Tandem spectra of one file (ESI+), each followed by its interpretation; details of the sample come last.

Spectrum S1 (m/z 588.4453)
[177.0522, 121] / [193.0502, 195] "C10H9O4+" / [194.0519, 63] / [195.0665, 224] / [211.0589, 166] "C10H11O5+" / [213.0764, 1000] "C10H13O5+" / [214.0802, 208] / [367.1360, 45] / [461.2392, 40] / [479.2627, 188] / [531.3702, 41] / [586.3929, 148]
Assignment: [M+NH4]+ of C32H58O8; best candidate, uncertain: tris(2-ethylhexyl) 2-acetyloxypropane-1,2,3-tricarboxylate, CCCCC(CC)COC(=O)CC(CC(=O)OCC(CC)CCCC)(OC(C)=O)C(=O)OCC(CC)CCCC. Another ion of the same compound would help confirm this. (p = 0.55). Eluted at 578 s.

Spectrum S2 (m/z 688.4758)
[244.1291, 30] / [251.0937, 91] "C16H13NO2+•" / [262.1446, 21] "C15H20NO3+" / [290.1378, 24] "C16H20NO4+" / [295.2037, 31] "C19H28NaO+" / [308.1511, 105] / [309.1553, 42] / [318.2248, 41] / [406.1125, 20] / [516.3281, 93] "C28H47NNaO6+" / [517.3350, 18] / [574.3380, 20] / [575.5074, 27] / [576.3464, 88] / [610.4681, 19] "C35H64NO7+" / [626.4443, 33] / [627.4551, 19] / [628.4592, 267] "C38H62NO6+" / [629.4599, 93] / [630.4600, 23] / [686.4644, 115] / [688.4750, 1000] "C38H67NNaO8+ (precursor)"
Assignment: Best ion formula, uncertain: C38H67NNaO8+. A better scan would help confirm this. (p = 0.78). Eluted at 585 s.

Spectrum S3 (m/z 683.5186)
[216.1404, 115] / [235.1396, 45] / [244.1351, 93] / [245.1356, 70] / [246.1445, 42] / [247.2079, 69] / [251.0925, 114] / [262.1445, 230] "C15H20NO3+" / [263.1330, 52] / [272.1252, 49] / [280.1625, 54] / [290.1387, 293] "C16H20NO4+" / [306.1374, 93] / [308.1491, 1000] "C16H22NO5+" / [309.1550, 164] / [318.2277, 96] "C16H32NO5+" / [326.1572, 72] / [385.3062, 76] "C21H41N2O4+" / [400.2338, 43] "C20H34NO7+" / [514.3022, 40] / [519.3636, 59] "C26H51N2O8+"
Assignment: Best ion formula, uncertain: C38H71N2O8+. Another ion of the same compound would help confirm this. (p = 0.72). Eluted at 586 s.

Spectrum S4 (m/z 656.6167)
[179.0920, 49] "C7H15O5+" / [193.1048, 51] / [225.1618, 52] / [232.1754, 46] / [252.2718, 92] / [264.2730, 237] / [265.2565, 185] / [282.2790, 1000] "C18H36NO+" / [283.2805, 268] / [300.2879, 283] / [318.3052, 62] / [337.2185, 46] / [339.2307, 53] / [356.3413, 52] / [357.3602, 47] / [515.2641, 50] / [555.5073, 48] / [590.5919, 46] / [620.6036, 204] / [638.6066, 279] "C40H80NO4+" / [639.6179, 127] / [653.5894, 61]
Assignment: Ion C40H82NO5+, likely [M+H]+ of C40H81NO5; structure open. A better scan would help confirm this. (p = 0.77). Eluted at 586 s.

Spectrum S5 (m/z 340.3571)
[186.1858, 6] "C11H24NO+" / [256.2631, 118] "C16H34NO+" / [257.2682, 19] / [270.2749, 6] / [271.2893, 5] / [312.3218, 11] / [338.3399, 17] / [340.3569, 1000] "C22H46NO+ (precursor)"
Assignment: Ion C22H46NO+, likely [M+H]+ of C22H45NO; structure open. (p = 0.88). Eluted at 588 s.
Candidates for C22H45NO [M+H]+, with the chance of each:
- 0.13 N-hexylhexadecanamide, CCCCCCCCCCCCCCCC(=O)NCCCCCC
- 0.87 not listed

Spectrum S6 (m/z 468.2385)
[189.1275, 1000] "C13H17O+" / [190.1329, 90] / [300.0518, 82] / [356.1142, 117] "C19H18NO6+" / [412.1757, 865] "C23H26NO6+" / [413.1799, 237] / [414.1720, 69] / [468.2370, 85] "C27H34NO6+ (precursor)"
Assignment: Best ion formula, uncertain: C27H34NO6+. A better scan would help confirm this. (p = 0.74). Eluted at 588 s.

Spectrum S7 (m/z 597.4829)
[190.1233, 123] "C12H16NO+" / [192.1384, 148] "C12H18NO+" / [218.1212, 73] / [220.0974, 126] "C12H14NO3+" / [236.1278, 142] "C13H18NO3+" / [237.1296, 43] / [262.1054, 235] / [263.1080, 56] / [264.1229, 1000] "C14H18NO4+" / [265.1257, 97] / [282.1364, 89] / [473.2079, 50] / [488.2991, 56]
Assignment: Best ion formula, uncertain: C34H65N2O6+. Another ion of the same compound would help confirm this. (p = 0.67). Eluted at 588 s.

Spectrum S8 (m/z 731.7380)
[284.2944, 135] "C18H38NO+" / [366.3724, 1000] "C24H48NO+" / [367.3748, 221] / [589.5199, 61]
Assignment: Best ion formula, uncertain: C48H95N2O2+. (p = 0.78). Eluted at 589 s.

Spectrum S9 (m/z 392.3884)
[198.1842, 44] "C12H24NO+" / [199.9654, 81] / [212.2021, 45] / [226.2192, 55] / [256.2654, 41] / [280.2614, 45] / [294.2759, 41] / [310.3102, 112] "C20H40NO+" / [312.3268, 1000] "C20H42NO+" / [313.3303, 156] / [322.3086, 45] "C21H40NO+" / [392.3882, 685] "C26H50NO+ (precursor)"
Assignment: Best ion formula, uncertain: C26H50NO+. A better scan would help confirm this. (p = 0.80). Eluted at 593 s.

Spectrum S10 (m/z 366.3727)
[284.2945, 1000] "C18H38NO+" / [285.2976, 167] / [366.3739, 112] "C24H48NO+ (precursor)"
Assignment: Tentatively N-cyclohexyloctadecanamide, CCCCCCCCCCCCCCCCCC(=O)NC1CCCCC1 or a related isomer (C24H47NO, [M+H]+). (p = 0.66). Eluted at 594 s.
Candidates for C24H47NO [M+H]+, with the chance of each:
- 0.66 N-cyclohexyloctadecanamide, CCCCCCCCCCCCCCCCCC(=O)NC1CCCCC1
- 0.34 not listed

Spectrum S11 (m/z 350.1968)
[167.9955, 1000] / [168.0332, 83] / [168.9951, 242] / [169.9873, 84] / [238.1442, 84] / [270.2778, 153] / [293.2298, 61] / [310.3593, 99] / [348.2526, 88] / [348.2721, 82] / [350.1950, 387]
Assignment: Best ion formula, uncertain: C20H32NS2+. A better scan would help confirm this. Much of the strong signal is not assigned to this ion. Eluted at 598 s.

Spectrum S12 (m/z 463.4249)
[256.2630, 1000] "C16H34NO+" / [257.2676, 164] / [338.3420, 850] "C22H44NO+" / [339.3473, 133]
Assignment: Best ion formula, uncertain: C29H55N2O2+. (p = 0.85). Eluted at 604 s.
Candidates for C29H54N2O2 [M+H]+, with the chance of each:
- 0.31 N-cyclohexyl-N-(cyclohexylcarbamoyl)hexadecanamide, CCCCCCCCCCCCCCCC(=O)N(C(=O)NC1CCCCC1)C1CCCCC1
- 0.69 not listed

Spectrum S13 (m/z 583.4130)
[173.1330, 1000] "C13H17+" / [174.1359, 113] / [185.1297, 124] / [186.1459, 82] / [199.1559, 56] / [202.1609, 54] / [203.1428, 52] "C14H19O+" / [207.1478, 97] / [232.9922, 58] / [242.1670, 51] / [251.1861, 60] / [255.2135, 127] / [270.1277, 170] / [271.1354, 122] / [304.1411, 75] / [311.2990, 79] / [315.1056, 59] / [317.2079, 52] / [387.1611, 66] / [415.1441, 53] / [462.4398, 49] / [580.5695, 151]
Assignment: Best ion formula, uncertain: C40H55O3+. A better scan would help confirm this. (p = 0.83). Eluted at 604 s.
Candidates, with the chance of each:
- 0.22 violaxanthin, CC(C=CC=C(C)C=CC12OC1(C)CC(O)CC2(C)C)=CC=CC=C(C)C=CC=C(C)C=CC12OC1(C)CC(O)CC2(C)C as [M+H-H2O]+
- 0.04 fritschiellaxanthin, CC(C=CC=C(C)C=CC1=C(C)C(=O)C(O)CC1(C)C)=CC=CC=C(C)C=CC=C(C)C=CC1C(C)=CC(O)CC1(C)C as [M+H]+
- 0.03 Flexixanthin, CC(C=CC=C(C)C=CC=C(C)C=CCC(C)(C)O)=CC=CC=C(C)C=CC=C(C)C=CC1=C(C)C(=O)C(O)CC1(C)C as [M+H]+
- 0.71 not listed

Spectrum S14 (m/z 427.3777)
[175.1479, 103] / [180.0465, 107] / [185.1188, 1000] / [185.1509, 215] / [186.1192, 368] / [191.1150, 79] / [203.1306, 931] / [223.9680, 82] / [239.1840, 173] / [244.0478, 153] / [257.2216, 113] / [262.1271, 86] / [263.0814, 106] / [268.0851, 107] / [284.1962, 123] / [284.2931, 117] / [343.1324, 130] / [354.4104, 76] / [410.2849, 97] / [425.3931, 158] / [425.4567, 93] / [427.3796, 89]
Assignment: The ion is C26H51O4+. A better scan would help confirm this. Much of the strong signal is not assigned to this ion. Eluted at 607 s.

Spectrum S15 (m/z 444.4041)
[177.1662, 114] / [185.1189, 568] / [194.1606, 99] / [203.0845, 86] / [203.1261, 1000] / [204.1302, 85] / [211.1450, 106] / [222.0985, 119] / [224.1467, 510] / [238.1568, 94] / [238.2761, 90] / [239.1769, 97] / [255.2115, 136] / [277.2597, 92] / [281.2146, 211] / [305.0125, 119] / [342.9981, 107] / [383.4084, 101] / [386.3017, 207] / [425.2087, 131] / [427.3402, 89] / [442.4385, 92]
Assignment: Best ion formula, uncertain: C26H54NO4+. Eluted at 607 s.

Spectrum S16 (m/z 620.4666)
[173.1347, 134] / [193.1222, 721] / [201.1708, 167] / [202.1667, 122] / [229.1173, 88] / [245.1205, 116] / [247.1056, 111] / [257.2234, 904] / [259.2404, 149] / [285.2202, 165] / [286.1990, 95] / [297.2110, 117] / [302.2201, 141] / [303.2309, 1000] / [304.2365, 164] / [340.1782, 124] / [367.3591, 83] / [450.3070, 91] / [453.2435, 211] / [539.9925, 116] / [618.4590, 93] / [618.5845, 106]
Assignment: Best ion formula, uncertain: C40H62NO4+. A better scan would help confirm this. Eluted at 608 s.

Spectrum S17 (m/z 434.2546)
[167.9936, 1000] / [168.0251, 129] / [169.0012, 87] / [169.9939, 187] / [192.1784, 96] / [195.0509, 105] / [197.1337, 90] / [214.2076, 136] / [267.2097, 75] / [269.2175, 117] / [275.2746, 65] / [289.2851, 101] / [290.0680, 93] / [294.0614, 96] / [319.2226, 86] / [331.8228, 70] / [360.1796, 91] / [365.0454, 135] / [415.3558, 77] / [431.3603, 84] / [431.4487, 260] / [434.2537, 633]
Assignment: Best ion formula, uncertain: C24H36NO6+. A better scan would help confirm this. Eluted at 608 s.

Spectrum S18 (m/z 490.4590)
[182.1918, 78] / [252.2324, 101] "C16H30NO+" / [282.2800, 73] "C18H36NO+" / [284.2950, 1000] "C18H38NO+" / [285.2992, 164] / [364.3551, 517] / [365.3608, 178] / [420.4207, 558] "C28H54NO+" / [421.4215, 203] / [490.4569, 118] "C32H60NO2+ (precursor)"
Assignment: Best ion formula, uncertain: C32H60NO2+. A better scan would help confirm this. (p = 0.68). Eluted at 609 s.

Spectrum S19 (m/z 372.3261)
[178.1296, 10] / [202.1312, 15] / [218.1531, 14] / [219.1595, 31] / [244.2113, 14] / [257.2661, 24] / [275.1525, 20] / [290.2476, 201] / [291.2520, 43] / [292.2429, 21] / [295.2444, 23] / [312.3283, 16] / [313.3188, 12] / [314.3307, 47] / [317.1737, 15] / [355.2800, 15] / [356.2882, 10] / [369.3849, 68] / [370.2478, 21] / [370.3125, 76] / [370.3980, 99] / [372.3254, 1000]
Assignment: The ion is C25H42NO+. A better scan would help confirm this. Eluted at 610 s.

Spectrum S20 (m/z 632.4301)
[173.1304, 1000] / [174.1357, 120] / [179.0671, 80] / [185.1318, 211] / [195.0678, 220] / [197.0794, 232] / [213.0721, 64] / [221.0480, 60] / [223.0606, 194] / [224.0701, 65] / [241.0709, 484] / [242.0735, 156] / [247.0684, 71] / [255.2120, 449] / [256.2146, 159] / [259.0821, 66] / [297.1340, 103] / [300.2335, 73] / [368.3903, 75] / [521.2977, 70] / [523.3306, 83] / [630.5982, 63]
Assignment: Best ion formula, uncertain: C40H58NO5+. A better scan would help confirm this. Much of the strong signal is not assigned to this ion. Eluted at 611 s.

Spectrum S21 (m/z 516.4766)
[179.9966, 55] / [182.1922, 197] / [251.0472, 158] / [252.2323, 189] "C16H30NO+" / [253.2351, 57] / [310.3098, 808] "C20H40NO+" / [311.3250, 51] / [377.1882, 47] / [446.4359, 1000] "C30H56NO+" / [447.4388, 325] / [448.4465, 45] / [498.4727, 42] / [516.4733, 216] "C34H62NO2+ (precursor)"
Assignment: Best ion formula, uncertain: C34H62NO2+. A better scan would help confirm this. (p = 0.79). Eluted at 613 s.

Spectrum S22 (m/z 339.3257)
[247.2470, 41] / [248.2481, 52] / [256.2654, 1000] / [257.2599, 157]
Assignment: Best ion formula, uncertain: C22H43O2+. A better scan would help confirm this. Much of the strong signal is not assigned to this ion. Eluted at 614 s.

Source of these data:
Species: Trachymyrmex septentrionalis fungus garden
MS platform: maXis
Study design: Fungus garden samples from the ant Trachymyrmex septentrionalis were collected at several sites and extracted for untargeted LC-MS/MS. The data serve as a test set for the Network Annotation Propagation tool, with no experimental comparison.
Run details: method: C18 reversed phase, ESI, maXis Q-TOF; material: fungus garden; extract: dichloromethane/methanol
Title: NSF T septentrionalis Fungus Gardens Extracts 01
